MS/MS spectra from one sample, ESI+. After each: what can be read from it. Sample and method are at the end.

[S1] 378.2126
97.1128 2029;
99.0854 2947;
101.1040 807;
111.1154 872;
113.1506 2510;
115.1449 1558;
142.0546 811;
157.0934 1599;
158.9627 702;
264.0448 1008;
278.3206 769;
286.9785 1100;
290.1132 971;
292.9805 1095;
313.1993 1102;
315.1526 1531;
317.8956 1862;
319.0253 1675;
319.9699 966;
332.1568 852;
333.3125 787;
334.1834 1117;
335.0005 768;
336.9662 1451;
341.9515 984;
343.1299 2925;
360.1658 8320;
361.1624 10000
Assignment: Tentative composition C17H32NO8+. This scan alone may not settle the call. Some main peaks are unassigned, so the spectrum may be mixed. It comes off at 2.0 min.

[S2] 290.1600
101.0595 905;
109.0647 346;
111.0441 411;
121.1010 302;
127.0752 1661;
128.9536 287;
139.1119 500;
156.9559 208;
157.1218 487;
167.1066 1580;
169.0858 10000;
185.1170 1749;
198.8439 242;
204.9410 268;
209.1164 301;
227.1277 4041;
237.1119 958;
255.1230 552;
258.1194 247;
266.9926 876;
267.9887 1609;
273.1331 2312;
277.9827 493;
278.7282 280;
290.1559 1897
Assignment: Likely formula C13H20O6 ([M+NH4]+, ion C13H24NO6+). Confidence 0.89. It comes off at 2.0 min.
Candidates for C13H20O6 [M+NH4]+, with the chance of each: 6,8-dioxotridecanedioic acid, O=C(O)CCCCC(=O)CC(=O)CCCCC(=O)O (5%); CCC1CC(=O)OC(C)CC(=O)OC(C)CC(=O)O1 (3%); CC(C)(CC(=O)CC(=O)CC(C)(C)C(=O)O)C(=O)O (in silico) (3%); not listed (89%)
Assigned peaks: m/z 101.0595 C5H9O2+ loss of C8H15NO4; m/z 111.0441 C6H7O2+ loss of C7H17NO4; m/z 127.0752 C7H11O2+ loss of C6H13NO4; m/z 139.1119 C9H15O+ loss of C4H9NO5; m/z 157.1218 C9H17O2+ loss of C4H7NO4; m/z 167.1066 C10H15O2+ loss of C3H9NO4; m/z 169.0858 C9H13O3+ loss of C4H11NO3; m/z 185.1170 C10H17O3+ loss of C3H7NO3; m/z 227.1277 C12H19O4+ loss of CH5NO2; m/z 237.1119 C13H17O4+ loss of 2 H2O + NH3; m/z 255.1230 C13H19O5+ loss of H2O + NH3; m/z 273.1331 C13H21O6+ loss of NH3

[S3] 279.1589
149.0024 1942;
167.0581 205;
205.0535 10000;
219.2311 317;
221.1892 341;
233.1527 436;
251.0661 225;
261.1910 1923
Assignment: Composition C16H23O4+; not identified further. This scan alone may not settle the call. Some main peaks are unassigned, so the spectrum may be mixed. It comes off at 2.1 min.

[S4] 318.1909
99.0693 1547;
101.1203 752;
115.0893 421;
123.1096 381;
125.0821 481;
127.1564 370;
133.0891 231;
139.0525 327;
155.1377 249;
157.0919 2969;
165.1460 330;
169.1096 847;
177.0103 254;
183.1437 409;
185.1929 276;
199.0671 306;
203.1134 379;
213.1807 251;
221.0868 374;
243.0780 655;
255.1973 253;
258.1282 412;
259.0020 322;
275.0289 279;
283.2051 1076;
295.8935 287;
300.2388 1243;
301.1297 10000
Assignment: Composition C15H28NO6+; not identified further. This scan alone may not settle the call. Some main peaks are unassigned, so the spectrum may be mixed. It comes off at 2.1 min.

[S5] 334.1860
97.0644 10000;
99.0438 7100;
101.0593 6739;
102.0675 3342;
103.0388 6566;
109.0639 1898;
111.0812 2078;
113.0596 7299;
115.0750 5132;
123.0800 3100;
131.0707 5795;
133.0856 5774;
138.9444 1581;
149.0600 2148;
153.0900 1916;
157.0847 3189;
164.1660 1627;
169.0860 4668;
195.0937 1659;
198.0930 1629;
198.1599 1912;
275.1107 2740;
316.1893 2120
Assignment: Likely formula C15H24O7 ([M+NH4]+, ion C15H28NO7+). This scan alone may not settle the call. Confidence 0.75. It comes off at 2.1 min.
Assigned peaks: m/z 97.0644 C6H9O+; m/z 99.0438 C5H7O2+; m/z 101.0593 C5H9O2+; m/z 103.0388 C4H7O3+; m/z 109.0639 C7H9O+; m/z 111.0812 C7H11O+; m/z 113.0596 C6H9O2+; m/z 115.0750 C6H11O2+; m/z 123.0800 C8H11O+; m/z 131.0707 C6H11O3+; m/z 133.0856 C6H13O3+; m/z 149.0600 C9H9O2+ loss of C6H19NO5; m/z 153.0900 C9H13O2+ loss of C6H15NO5; m/z 169.0860 C9H13O3+ loss of C6H15NO4

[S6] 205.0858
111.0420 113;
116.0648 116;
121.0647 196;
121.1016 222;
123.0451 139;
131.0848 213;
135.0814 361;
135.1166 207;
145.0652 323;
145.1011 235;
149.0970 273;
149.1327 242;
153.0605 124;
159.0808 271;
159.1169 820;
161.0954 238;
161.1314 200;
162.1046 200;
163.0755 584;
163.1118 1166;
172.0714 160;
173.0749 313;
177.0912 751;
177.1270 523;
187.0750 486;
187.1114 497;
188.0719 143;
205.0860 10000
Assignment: Tentative composition C12H13O3+. It comes off at 2.2 min.

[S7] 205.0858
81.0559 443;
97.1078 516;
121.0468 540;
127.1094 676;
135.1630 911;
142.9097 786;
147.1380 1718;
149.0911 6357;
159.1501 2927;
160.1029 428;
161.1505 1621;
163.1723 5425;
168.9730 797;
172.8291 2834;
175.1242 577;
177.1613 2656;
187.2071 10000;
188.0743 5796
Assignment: Tentative composition C12H13O3+. This scan alone may not settle the call. Some main peaks are unassigned, so the spectrum may be mixed. It comes off at 2.2 min.

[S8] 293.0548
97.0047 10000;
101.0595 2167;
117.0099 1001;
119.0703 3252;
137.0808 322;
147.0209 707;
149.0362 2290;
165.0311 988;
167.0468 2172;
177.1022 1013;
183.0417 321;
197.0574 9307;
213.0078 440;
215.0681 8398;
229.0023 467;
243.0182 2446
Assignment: Small ions: 119.0703 C5H11O3+, 101.0595 C5H9O2+. Tentative formulas, best first: C7H19O8P2+ (94% of fragment height); C12H15NaO5P+ (94% of fragment height). It comes off at 2.3 min.

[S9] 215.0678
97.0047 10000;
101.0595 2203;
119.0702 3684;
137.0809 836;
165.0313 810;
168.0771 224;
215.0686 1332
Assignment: Tentative composition C6H16O6P+. Class: Organic phosphonic acids and derivatives. Confidence 0.68. It comes off at 2.3 min.
Assigned peaks: m/z 97.0047 CH6O3P+ loss of C5H10O3; m/z 101.0595 C5H9O2+ loss of CH7O4P; m/z 119.0702 C5H11O3+ loss of CH5O3P; m/z 165.0313 C5H10O4P+ loss of CH6O2; m/z 215.0686 C6H16O6P+ (precursor)

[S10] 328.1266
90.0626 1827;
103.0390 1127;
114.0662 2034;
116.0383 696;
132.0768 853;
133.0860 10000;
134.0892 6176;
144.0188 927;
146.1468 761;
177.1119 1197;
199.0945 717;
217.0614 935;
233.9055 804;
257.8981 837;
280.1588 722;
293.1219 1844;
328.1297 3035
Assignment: Small ions: 133.0860 C6H13O3+, 114.0662 C4H8N3O+, 103.0390 C4H7O3+. Often a marker: 133.0860 (polyethylene glycol unit); isomers are possible. It comes off at 2.3 min.

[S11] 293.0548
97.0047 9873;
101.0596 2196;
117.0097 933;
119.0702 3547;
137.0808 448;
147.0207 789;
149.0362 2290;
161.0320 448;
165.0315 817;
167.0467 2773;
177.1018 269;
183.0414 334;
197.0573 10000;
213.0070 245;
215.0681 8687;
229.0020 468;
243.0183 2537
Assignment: Small ions: 119.0702 C5H11O3+, 101.0596 C5H9O2+. Tentative formulas, best first: C7H19O8P2+ (92% of fragment height); C12H15NaO5P+ (92% of fragment height). It comes off at 2.4 min.

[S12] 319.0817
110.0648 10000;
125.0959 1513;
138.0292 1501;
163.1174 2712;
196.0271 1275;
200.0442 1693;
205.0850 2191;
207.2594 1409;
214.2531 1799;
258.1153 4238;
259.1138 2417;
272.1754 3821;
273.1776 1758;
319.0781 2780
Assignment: Small ions: 138.0292 C5H4N3O2+. It comes off at 2.5 min.

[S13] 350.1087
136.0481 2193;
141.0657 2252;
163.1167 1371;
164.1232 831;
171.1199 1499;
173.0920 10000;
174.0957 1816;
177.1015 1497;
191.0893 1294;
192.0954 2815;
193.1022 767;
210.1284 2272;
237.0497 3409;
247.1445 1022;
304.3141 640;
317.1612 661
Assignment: Small ions: 173.0920 C7H13N2O3+, 141.0657 C6H9N2O2+. It comes off at 2.5 min.

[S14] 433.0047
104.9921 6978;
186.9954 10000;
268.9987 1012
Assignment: Probably not a sample metabolite as such: salt cluster ion, C10H15O10Na6+. Confidence 0.87. It comes off at 2.5 min.

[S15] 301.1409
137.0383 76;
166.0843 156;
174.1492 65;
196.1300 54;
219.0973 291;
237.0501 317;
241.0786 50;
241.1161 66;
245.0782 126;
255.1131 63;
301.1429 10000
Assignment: Neutral losses: C4H8 to 245.0782. Small ions: 174.1492 C9H20NO2+. It comes off at 2.5 min.

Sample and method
MS platform: LTQ Velos ETD
Study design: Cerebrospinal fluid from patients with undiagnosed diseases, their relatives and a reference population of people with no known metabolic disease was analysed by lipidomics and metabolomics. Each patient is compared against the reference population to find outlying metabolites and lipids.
Run type: pooled QC
Method: LC-MS/MS lipidomics, positive mode
Data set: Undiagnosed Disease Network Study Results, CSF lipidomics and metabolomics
Tags: metabolomics, lipidomics, rare disease, cerebrospinal fluid, undiagnosed diseases
Repository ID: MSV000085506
